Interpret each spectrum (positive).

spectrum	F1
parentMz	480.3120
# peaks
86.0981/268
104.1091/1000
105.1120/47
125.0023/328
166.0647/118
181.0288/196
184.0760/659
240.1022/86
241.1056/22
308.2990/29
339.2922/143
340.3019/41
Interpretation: Ion formula C23H47NO7P+; adduct and structure open. A better scan would help confirm this. Observed at 393 s.

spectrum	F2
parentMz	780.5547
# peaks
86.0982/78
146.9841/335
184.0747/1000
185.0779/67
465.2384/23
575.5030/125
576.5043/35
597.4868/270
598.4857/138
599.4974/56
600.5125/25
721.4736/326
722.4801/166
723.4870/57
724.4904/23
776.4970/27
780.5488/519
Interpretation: Precursor loses C3H9N to 721.4736. Tentative composition C42H80NNaO8P+. (p = 0.62). Observed at 396 s.

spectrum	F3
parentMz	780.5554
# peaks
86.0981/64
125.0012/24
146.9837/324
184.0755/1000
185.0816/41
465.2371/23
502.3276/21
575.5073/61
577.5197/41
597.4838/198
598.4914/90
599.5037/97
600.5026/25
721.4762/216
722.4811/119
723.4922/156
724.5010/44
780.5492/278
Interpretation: Precursor loses C3H9N to 721.4762. Tentative composition C42H80NNaO8P+. (p = 0.62). Observed at 429 s.

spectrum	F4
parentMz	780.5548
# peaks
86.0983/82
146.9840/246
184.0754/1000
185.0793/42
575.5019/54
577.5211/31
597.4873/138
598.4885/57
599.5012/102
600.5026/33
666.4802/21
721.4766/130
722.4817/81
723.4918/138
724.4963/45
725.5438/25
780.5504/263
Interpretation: Precursor loses C3H9N to 721.4766. Tentative composition C42H80NNaO8P+. (p = 0.62). Observed at 460 s.

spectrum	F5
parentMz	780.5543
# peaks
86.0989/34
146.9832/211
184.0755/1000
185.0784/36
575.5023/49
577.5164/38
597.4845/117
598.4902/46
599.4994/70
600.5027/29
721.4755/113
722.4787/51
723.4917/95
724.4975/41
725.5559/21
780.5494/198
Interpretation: Precursor loses C3H9N to 721.4755. Tentative composition C42H80NNaO8P+. (p = 0.62). Observed at 461 s.

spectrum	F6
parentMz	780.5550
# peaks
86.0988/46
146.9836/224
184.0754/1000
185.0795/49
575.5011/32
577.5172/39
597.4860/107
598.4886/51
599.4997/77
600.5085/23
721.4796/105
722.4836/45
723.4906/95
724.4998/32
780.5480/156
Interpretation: Precursor loses C3H9N to 721.4796. Tentative composition C42H80NNaO8P+. (p = 0.62). Observed at 464 s.

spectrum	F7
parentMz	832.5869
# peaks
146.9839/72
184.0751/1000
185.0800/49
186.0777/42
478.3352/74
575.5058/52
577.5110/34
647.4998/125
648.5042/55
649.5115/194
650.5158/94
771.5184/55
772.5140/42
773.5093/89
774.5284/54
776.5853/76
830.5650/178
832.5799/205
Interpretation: Ion C48H83NO8P+, likely [M+H]+ of C48H82NO8P; structure open. A better scan would help confirm this. (p = 0.83). Observed at 465 s.

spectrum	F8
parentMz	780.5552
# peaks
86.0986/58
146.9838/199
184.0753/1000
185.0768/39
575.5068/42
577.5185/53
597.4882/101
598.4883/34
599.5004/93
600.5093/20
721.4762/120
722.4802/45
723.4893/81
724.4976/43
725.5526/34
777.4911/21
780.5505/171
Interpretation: Precursor loses C3H9N to 721.4762. Tentative composition C42H80NNaO8P+. Likely class: Glycerophospholipids. (p = 0.62). Observed at 466 s.

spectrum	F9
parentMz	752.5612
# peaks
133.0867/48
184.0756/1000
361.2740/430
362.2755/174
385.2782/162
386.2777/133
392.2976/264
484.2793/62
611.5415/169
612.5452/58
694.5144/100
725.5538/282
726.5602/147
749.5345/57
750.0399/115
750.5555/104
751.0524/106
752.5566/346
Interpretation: Tentative composition C43H79NO7P+. Likely class: Glycerophospholipids. (p = 0.84). Observed at 471 s.

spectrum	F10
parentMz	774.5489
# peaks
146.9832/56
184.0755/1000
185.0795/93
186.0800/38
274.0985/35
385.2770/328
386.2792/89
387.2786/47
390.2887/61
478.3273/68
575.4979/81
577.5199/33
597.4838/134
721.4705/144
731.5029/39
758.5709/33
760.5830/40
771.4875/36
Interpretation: Tentative composition C43H78NNaO7P+. Likely class: Glycerophospholipids. This ion alone may not settle the call. (p = 0.82). Observed at 471 s.

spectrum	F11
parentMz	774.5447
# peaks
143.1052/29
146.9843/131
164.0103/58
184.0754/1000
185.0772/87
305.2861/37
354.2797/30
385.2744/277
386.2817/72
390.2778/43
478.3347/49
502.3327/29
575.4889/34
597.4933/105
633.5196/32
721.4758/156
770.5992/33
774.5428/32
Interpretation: Tentative composition C43H78NNaO7P+. This ion alone may not settle the call. (p = 0.81). Observed at 474 s.

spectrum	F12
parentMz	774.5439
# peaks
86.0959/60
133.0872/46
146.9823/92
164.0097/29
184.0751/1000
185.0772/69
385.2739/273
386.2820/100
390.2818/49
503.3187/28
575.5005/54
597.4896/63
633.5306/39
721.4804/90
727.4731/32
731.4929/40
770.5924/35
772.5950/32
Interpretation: Tentative composition C45H77NO7P+. Observed at 480 s.

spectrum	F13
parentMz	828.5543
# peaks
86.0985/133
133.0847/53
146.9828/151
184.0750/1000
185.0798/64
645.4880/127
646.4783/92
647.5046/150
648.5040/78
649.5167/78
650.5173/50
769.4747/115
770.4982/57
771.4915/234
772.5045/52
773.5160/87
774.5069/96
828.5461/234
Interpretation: Precursor loses C3H9N to 769.4747. Tentative composition C46H80NNaO8P+. (p = 0.79). Observed at 490 s.

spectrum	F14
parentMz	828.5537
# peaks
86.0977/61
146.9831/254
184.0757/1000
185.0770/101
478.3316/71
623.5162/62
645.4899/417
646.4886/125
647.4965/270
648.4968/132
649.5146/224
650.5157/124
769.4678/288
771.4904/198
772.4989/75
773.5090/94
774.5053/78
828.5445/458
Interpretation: Tentative composition C46H80NNaO8P+. Likely class: Glycerophospholipids. A better scan would help confirm this. (p = 0.86). Observed at 492 s.

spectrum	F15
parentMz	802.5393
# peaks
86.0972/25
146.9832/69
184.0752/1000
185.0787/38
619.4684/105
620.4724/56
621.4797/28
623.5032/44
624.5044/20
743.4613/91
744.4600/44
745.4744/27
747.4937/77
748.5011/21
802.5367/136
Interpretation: Probably PC 38:8, C46H76NO8P, as [M+H]+. (p = 0.89). Observed at 494 s.

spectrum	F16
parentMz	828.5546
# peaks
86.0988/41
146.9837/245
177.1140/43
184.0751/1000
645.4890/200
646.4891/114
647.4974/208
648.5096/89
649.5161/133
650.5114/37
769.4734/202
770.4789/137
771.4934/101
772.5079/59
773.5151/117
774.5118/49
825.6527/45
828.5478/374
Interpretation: Precursor loses C3H9N to 769.4734. Tentative composition C46H80NNaO8P+. (p = 0.89). Observed at 495 s.

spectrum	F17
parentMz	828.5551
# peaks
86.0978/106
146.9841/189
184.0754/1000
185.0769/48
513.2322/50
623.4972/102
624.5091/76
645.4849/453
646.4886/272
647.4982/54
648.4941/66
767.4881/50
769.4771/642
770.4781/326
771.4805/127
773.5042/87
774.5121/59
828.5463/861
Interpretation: Precursor loses C3H9N to 769.4771. Tentative composition C46H80NNaO8P+. (p = 0.89). Observed at 536 s.

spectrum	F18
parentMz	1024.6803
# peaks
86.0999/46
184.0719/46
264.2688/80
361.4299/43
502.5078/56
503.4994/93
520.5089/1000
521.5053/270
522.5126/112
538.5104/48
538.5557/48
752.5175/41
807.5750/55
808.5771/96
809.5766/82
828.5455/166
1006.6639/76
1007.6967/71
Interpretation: Ion formula C52H98NO18+; adduct and structure open. Much of the strong signal is not assigned to this ion. Observed at 546 s.

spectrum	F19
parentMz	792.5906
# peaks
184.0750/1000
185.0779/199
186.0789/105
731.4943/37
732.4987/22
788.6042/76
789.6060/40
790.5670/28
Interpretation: Ion C46H83NO7P+, likely [M+H]+ of C46H82NO7P; structure open. A better scan would help confirm this. (p = 0.78). Observed at 547 s.

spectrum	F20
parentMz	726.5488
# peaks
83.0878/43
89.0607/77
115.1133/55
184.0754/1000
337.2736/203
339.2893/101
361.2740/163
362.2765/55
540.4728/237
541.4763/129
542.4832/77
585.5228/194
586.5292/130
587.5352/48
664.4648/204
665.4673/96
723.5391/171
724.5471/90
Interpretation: Precursor loses C2H8NO4P to 585.5228. Tentative composition C41H77NO7P+. (p = 0.89). Observed at 554 s.

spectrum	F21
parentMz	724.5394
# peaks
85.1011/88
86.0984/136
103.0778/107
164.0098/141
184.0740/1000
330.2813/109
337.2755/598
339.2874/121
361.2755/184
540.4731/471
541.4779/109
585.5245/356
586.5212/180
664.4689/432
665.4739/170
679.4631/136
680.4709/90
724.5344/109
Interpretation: By mass alone: 85.1011 C6H13+. Observed at 557 s.

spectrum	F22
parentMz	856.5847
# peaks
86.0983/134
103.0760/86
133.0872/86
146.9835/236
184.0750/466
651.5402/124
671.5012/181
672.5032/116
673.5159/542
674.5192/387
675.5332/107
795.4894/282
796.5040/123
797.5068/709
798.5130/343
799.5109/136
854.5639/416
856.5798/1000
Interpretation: Precursor loses C3H9N to 797.5068. Ion C48H84NNaO8P+, likely [M+Na]+ of C48H84NO8P; structure open. (p = 0.88). Observed at 558 s.

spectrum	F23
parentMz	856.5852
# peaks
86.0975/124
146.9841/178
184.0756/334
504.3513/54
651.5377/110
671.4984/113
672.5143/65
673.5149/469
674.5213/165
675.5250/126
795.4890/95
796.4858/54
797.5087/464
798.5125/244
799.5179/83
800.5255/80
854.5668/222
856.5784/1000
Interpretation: Precursor loses C3H9N to 797.5087. Ion C48H84NNaO8P+, likely [M+Na]+ of C48H84NO8P; structure open. (p = 0.89). Observed at 559 s.

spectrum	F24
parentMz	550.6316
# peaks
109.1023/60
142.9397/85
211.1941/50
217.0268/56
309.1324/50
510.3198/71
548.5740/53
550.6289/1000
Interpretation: Tentative composition C38H80N+. Observed at 563 s.

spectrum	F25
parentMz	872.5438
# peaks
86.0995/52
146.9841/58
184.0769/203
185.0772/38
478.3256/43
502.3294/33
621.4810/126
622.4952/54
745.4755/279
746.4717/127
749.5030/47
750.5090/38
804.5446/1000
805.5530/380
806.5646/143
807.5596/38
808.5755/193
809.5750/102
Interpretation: Tentative composition C47H80NNaO10P+. This ion alone may not settle the call. Observed at 569 s.

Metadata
Species: Homo sapiens
Instrument: maXis
Study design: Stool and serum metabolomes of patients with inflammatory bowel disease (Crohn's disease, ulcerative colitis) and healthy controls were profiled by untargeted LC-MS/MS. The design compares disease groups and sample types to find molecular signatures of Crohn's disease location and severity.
Clinical group: inflammatory bowel disease
Material: blood serum
Title: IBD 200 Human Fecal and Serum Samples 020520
Tags: human, fecal, IBD
MassIVE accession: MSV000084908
